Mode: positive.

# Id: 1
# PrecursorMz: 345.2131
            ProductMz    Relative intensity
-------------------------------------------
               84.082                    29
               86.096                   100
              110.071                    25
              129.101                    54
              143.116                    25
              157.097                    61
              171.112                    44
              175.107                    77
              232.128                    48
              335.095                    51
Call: Tentative composition C15H29N4O5+. Retention 1.3 min.
Peak formulas, by exact mass: 84.082 C5H10N+ | 86.096 C5H12N+ | 110.071 C5H8N3+ | 129.101 C6H13N2O+ | 143.116 C7H15N2O+ | 157.097 C7H13N2O2+ (C8H16N2O3 lost) | 171.112 C8H15N2O2+ (C7H14N2O3 lost) | 175.107 C7H15N2O3+ (C8H14N2O2 lost) | 232.128 C9H18N3O4+ (C6H11NO lost)

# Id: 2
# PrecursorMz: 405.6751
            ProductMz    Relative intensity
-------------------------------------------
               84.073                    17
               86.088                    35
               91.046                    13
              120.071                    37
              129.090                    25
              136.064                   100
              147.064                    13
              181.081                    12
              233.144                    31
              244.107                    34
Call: No confident match or formula. Retention 2.2 min.

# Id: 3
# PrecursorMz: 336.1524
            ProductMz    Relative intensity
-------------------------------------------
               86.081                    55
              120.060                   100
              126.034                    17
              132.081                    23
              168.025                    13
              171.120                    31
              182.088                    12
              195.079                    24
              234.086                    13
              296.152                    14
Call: Fragments with one fitting formula: 132.081 C9H10N+. Retention 2.8 min.

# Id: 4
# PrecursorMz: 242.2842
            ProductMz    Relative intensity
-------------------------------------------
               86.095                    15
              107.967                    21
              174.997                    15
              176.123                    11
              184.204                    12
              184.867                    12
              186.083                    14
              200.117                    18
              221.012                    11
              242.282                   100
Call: Tentative composition C16H36N+. Retention 9.5 min.

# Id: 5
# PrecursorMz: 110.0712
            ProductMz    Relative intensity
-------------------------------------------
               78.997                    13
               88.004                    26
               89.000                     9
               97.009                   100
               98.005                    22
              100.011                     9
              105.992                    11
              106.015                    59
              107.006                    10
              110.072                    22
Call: Ion C5H8N3+, likely [M+H]+ of C5H7N3; structure open. Much of the strong signal is not assigned to this ion. Retention 11.9 min.

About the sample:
Source given for the study: Escherichia coli
MS platform: maXis 4G
Study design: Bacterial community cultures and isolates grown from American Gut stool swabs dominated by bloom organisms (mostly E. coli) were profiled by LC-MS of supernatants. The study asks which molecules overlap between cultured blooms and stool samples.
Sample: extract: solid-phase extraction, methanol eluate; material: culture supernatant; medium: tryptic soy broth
Study: AMG Bloom Attack
